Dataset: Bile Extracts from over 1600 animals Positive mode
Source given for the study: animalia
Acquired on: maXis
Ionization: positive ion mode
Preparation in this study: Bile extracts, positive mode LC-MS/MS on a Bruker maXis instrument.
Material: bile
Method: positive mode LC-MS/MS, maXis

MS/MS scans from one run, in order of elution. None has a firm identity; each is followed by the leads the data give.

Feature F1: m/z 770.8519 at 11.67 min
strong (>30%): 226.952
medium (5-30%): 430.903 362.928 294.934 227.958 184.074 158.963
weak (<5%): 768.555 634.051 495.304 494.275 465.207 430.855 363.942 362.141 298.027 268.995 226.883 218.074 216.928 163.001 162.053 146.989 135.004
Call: Reads as salt cluster ion (C11H7O18F6Na10+). (p = 0.90)

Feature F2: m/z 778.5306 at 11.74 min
strong (>30%): 778.532 [C44H77NO8P+ precursor] 719.468 [C41H68O8P+ (C3H9N lost)] 595.466 184.073 [C5H15NO4P+] 146.984 [C4H4O4P+]
medium (5-30%): 723.488 720.438 720.357 719.430 645.618 645.563 644.606 644.562 [C41H74NO4+] 599.458 598.491 597.488 596.459 595.405 577.518 [C37H69O4+] 575.502 [C37H67O4+] 574.491 [C33H69NO4P+] 573.479 362.921 270.968 243.948 226.948 200.949 164.998
Call: A weak lead: PC 36:6, C44H76NO8P, [M+H]+. (p = 0.59)

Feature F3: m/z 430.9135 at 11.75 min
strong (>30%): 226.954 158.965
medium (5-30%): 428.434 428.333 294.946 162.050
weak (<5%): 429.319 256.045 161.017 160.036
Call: Likely inorganic or metal-containing ion. (p = 0.80)
